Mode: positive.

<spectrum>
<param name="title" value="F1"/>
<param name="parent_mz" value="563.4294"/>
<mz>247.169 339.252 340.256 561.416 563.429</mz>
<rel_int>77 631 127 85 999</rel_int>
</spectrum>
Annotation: Tentative composition C32H60NaO6+. Estimated probability 0.59. Retention 10.4 min.

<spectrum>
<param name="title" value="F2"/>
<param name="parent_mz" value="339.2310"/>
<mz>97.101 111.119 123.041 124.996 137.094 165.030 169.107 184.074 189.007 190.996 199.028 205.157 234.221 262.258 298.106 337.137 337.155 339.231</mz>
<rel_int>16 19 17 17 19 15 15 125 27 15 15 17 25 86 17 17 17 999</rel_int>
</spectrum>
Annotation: Fragments with one fitting formula: 97.101 C7H13+. No formula scored well. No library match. Retention 10.4 min.

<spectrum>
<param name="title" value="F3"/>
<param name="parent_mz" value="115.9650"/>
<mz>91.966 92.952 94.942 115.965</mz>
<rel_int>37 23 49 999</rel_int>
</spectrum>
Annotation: Likely inorganic or metal-containing ion. A better scan would help confirm this. Estimated probability 0.74. Retention 10.4 min.

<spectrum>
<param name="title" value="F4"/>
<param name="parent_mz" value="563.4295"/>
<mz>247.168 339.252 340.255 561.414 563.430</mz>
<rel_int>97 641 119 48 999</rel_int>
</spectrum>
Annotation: Tentative composition C32H60NaO6+. Estimated probability 0.59. Retention 10.4 min.
Annotated peaks: 563.430 C32H60NaO6+ precursor | 339.252 C18H36NaO4+ | 247.168 C14H24NaO2+

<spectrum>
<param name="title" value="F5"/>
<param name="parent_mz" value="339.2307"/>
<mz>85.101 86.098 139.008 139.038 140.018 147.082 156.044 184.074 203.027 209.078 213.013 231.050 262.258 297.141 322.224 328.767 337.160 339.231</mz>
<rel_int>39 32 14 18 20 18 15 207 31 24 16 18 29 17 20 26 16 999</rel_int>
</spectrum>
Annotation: Fragments with one fitting formula: 86.098 C5H12N+, 85.101 C6H13+. No formula scored well. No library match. Retention 10.4 min.

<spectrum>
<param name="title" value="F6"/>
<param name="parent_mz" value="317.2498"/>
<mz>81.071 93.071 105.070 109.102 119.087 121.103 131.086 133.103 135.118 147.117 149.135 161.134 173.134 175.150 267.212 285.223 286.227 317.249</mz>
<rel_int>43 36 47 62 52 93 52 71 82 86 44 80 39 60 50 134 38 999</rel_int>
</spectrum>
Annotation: The ion is C21H33O2+. A better scan would help confirm this. Estimated probability 0.97. Retention 10.4 min.
Annotated peaks: 317.249 C21H33O2+ precursor | 285.223 C20H29O+ loss of CH4O | 267.212 C20H27+ loss of CH6O2 | 175.150 C13H19+ loss of C8H14O2 | 173.134 C13H17+ loss of C8H16O2 | 161.134 C12H17+ loss of C9H16O2 | 149.135 C11H17+ loss of C10H16O2 | 147.117 C11H15+ loss of C10H18O2 | 135.118 C10H15+ loss of C11H18O2 | 131.086 C10H11+ loss of C11H22O2 | 121.103 C9H13+ loss of C12H20O2 | 119.087 C9H11+ loss of C12H22O2 | 109.102 C8H13+ | 105.070 C8H9+ | 93.071 C7H9+ | 81.071 C6H9+

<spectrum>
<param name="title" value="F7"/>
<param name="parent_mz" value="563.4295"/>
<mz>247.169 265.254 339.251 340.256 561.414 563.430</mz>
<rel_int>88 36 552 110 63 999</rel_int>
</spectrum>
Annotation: Tentative composition C32H60NaO6+. Estimated probability 0.59. Retention 10.4 min.
Annotated peaks: 563.430 C32H60NaO6+ precursor | 339.251 C18H36NaO4+ | 265.254 C18H33O+

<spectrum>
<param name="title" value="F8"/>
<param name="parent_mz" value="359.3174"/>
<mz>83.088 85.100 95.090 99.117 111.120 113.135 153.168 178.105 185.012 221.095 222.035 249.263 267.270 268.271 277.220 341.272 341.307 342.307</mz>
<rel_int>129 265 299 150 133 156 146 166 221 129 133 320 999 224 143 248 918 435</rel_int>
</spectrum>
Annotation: Likely formula C21H42O4 ([M+H]+, ion C21H43O4+). Some main peaks are unassigned, so the spectrum may be mixed. Retention 10.4 min.

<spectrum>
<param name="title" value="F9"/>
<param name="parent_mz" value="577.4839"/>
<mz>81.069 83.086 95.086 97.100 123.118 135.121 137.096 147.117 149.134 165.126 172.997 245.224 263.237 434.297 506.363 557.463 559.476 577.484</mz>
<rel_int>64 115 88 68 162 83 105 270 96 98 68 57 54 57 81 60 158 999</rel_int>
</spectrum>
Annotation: Tentative composition C36H65O5+. Estimated probability 0.75. Retention 10.5 min.
Annotated peaks: 577.484 C36H65O5+ precursor | 559.476 C36H63O4+ loss of H2O | 263.237 C18H31O+ | 149.134 C11H17+ | 147.117 C11H15+ | 137.096 C9H13O+ | 123.118 C9H15+ | 95.086 C7H11+ | 83.086 C6H11+
Structure candidates for C36H64O5 [M+H]+, most likely first: CCCCCC(=O)OC1CCC2(C)C(CCC3(C)C2CC(O)C2C(C(C)(O)CCCC(C)(C)O)CCC23C)C1(C)C, p=14% | CC1CC(C)(C)C2CCC3(C)C(CCC4C5(C)CCC(C(C)C(O)CC(O)C(O)C(O)CO)C5CCC43C)C2(C)C1, p=6% | CC1CC(C)(C)C2CCC3(C)C(CCC4C5(C)CCC(C(C)CC(O)C(O)C(O)C(O)CO)C5CCC43C)C2(C)C1, p=5% | something else, p=75%

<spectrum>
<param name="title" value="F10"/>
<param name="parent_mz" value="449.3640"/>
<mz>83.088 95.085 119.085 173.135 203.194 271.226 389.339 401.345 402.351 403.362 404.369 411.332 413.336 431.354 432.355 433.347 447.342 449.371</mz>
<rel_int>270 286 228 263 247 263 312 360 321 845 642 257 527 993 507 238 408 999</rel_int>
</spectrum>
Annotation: Losses from the precursor: H2O to 431.354, CH2O2 to 403.362. Formula candidates: C28H49O4+, score 0.91. If right, neutral C28H48O4, [M+H]+. Assuming C28H49O4+: peaks explained: 431.354 C28H47O3+, 403.362 C27H47O2+, 401.345 C27H45O2+, 271.226 C16H31O3+, 173.135 C13H17+, 119.085 C9H11+. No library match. Retention 10.5 min.

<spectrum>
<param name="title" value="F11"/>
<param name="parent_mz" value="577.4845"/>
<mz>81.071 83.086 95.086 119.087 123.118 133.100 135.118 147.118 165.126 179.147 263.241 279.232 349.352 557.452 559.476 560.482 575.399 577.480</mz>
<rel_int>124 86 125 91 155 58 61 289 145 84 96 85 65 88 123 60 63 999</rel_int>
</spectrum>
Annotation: Tentative composition C36H65O5+. Estimated probability 0.53. Retention 10.5 min.
Annotated peaks: 577.480 C36H65O5+ precursor | 559.476 C36H63O4+ loss of H2O | 279.232 C18H31O2+ | 147.118 C11H15+ | 135.118 C10H15+ | 123.118 C9H15+ | 119.087 C9H11+ | 95.086 C7H11+ | 83.086 C6H11+ | 81.071 C6H9+

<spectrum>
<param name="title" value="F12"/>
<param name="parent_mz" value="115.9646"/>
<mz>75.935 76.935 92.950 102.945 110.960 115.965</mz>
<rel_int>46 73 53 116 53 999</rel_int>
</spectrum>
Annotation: Likely inorganic or metal-containing ion. Estimated probability 0.80. Retention 10.5 min.

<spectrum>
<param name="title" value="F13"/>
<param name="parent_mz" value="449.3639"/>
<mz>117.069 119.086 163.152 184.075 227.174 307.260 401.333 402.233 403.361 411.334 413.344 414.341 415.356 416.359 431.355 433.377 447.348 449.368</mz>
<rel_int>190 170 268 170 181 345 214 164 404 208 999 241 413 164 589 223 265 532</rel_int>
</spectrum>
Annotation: Tentative composition C28H49O4+. Retention 10.5 min.

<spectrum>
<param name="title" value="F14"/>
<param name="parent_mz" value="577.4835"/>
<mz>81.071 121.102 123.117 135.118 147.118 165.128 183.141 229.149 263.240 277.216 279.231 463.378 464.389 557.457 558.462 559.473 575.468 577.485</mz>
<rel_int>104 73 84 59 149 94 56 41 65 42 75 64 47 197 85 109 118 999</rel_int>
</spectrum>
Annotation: Tentative composition C36H65O5+. Estimated probability 0.51. Retention 10.5 min.
Annotated peaks: 577.485 C36H65O5+ precursor | 559.473 C36H63O4+ loss of H2O | 463.378 C29H51O4+ loss of C7H14O | 279.231 C18H31O2+ | 277.216 C18H29O2+ | 263.240 C18H31O+ | 165.128 C11H17O+ | 147.118 C11H15+ | 135.118 C10H15+ | 123.117 C9H15+ | 121.102 C9H13+ | 81.071 C6H9+

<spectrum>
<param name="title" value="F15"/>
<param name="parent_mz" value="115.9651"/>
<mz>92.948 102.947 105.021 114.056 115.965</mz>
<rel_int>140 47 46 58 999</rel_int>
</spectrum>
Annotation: Likely inorganic or metal-containing ion. A better scan would help confirm this. Estimated probability 0.78. Retention 10.5 min.

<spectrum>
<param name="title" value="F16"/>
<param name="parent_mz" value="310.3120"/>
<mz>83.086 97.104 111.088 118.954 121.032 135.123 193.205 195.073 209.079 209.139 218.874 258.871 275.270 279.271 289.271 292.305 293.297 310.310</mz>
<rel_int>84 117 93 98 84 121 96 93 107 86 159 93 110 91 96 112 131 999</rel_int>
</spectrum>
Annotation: The ion is C20H40NO+. A better scan would help confirm this. Retention 10.5 min.

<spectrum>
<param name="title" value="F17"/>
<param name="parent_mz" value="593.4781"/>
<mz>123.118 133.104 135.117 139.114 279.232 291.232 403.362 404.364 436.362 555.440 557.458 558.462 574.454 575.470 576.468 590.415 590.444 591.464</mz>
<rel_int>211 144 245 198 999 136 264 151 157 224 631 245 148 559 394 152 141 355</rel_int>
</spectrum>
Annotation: Tentative composition C36H65O6+. Estimated probability 0.76. Retention 10.5 min.
Annotated peaks: 575.470 C36H63O5+ loss of H2O | 557.458 C36H61O4+ loss of 2 H2O | 403.362 C27H47O2+ loss of C9H18O4 | 291.232 C19H31O2+ | 279.232 C18H31O2+ | 135.117 C10H15+ | 123.118 C9H15+

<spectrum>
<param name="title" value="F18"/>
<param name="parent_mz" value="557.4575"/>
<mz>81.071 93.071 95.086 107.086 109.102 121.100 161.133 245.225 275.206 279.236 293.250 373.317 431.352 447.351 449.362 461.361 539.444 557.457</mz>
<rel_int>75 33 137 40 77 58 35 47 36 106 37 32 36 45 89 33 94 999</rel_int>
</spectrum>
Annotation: Tentative composition C36H61O4+. Estimated probability 0.55. Retention 10.5 min.
Annotated peaks: 557.457 C36H61O4+ precursor | 539.444 C36H59O3+ loss of H2O | 461.361 C29H49O4+ loss of C7H12 | 449.362 C28H49O4+ loss of C8H12 | 447.351 C28H47O4+ loss of C8H14 | 431.352 C28H47O3+ loss of C8H14O | 293.250 C19H33O2+ | 279.236 C18H31O2+ | 161.133 C12H17+ | 109.102 C8H13+ | 107.086 C8H11+ | 95.086 C7H11+ | 93.071 C7H9+ | 81.071 C6H9+

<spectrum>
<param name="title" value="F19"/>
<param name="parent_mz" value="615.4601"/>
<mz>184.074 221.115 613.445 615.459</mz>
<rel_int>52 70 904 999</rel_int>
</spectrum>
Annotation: Tentative composition C36H64NaO6+. A better scan would help confirm this. Retention 10.5 min.

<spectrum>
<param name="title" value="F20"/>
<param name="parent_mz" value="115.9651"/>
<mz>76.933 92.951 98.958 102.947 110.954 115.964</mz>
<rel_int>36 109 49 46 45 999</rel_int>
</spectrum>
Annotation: Likely inorganic or metal-containing ion. A better scan would help confirm this. Estimated probability 0.75. Retention 10.5 min.

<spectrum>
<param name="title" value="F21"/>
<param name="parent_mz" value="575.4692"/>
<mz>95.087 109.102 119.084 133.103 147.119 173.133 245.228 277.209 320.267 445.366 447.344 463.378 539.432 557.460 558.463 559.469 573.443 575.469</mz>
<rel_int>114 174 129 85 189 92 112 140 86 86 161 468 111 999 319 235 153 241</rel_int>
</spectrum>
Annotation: Tentative composition C36H63O5+. Estimated probability 0.64. Retention 10.5 min.
Annotated peaks: 575.469 C36H63O5+ precursor | 557.460 C36H61O4+ loss of H2O | 463.378 C29H51O4+ loss of C7H12O | 245.228 C18H29+ | 173.133 C13H17+ | 147.119 C11H15+ | 133.103 C10H13+ | 109.102 C8H13+ | 95.087 C7H11+

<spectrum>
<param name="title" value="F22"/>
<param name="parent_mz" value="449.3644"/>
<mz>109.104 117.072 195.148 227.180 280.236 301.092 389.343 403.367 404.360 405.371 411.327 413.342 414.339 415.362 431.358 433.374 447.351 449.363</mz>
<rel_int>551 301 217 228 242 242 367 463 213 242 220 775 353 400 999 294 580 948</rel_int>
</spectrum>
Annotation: The ion is C28H49O4+. Some main peaks are unassigned, so the spectrum may be mixed. Retention 10.5 min.

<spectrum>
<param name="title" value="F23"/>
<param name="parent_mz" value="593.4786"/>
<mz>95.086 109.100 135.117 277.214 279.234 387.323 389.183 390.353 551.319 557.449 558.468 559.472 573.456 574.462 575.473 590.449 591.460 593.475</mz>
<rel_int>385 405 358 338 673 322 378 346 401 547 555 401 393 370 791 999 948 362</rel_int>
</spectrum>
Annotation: Tentative composition C36H65O6+. A better scan would help confirm this. Retention 10.5 min.

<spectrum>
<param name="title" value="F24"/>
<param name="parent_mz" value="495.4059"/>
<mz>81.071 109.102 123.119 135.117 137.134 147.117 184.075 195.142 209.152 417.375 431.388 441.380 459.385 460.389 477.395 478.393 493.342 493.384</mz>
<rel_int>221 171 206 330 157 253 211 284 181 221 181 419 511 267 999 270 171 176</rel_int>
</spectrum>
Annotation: Tentative composition C30H55O5+. Estimated probability 0.80. Retention 10.5 min.
Annotated peaks: 477.395 C30H53O4+ loss of H2O | 459.385 C30H51O3+ loss of 2 H2O | 431.388 C29H51O2+ loss of CH2O2 + H2O | 417.375 C28H49O2+ loss of C2H6O3 | 147.117 C11H15+ | 137.134 C10H17+ | 135.117 C10H15+ | 123.119 C9H15+ | 109.102 C8H13+ | 81.071 C6H9+

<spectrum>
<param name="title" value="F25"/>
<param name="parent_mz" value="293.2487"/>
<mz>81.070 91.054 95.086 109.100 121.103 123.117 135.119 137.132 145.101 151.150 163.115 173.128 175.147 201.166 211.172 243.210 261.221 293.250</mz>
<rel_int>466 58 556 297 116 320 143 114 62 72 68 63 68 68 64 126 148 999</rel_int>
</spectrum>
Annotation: Tentatively the lipid FA 18:3 methyl ester (C19H32O2, [M+H]+). Estimated probability 0.51. Retention 10.6 min.
Annotated peaks: 293.250 C19H33O2+ precursor | 261.221 C18H29O+ loss of CH4O | 243.210 C18H27+ loss of CH6O2 | 211.172 C13H23O2+ loss of C6H10 | 151.150 C11H19+ loss of C8H14O2 | 145.101 C11H13+ loss of C8H20O2 | 137.132 C10H17+ loss of C9H16O2 | 123.117 C9H15+ loss of C10H18O2 | 121.103 C9H13+ loss of C10H20O2 | 95.086 C7H11+ loss of C12H22O2 | 91.054 C7H7+ | 81.070 C6H9+

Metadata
Source: Homo sapiens
Acquired on: maXis 4G
Preparation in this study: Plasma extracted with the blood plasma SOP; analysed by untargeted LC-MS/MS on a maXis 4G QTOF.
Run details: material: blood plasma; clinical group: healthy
Data set: Nobel twin study blood plasma
Tags: blood, serum, twins, NAFLD, Cirrhosis
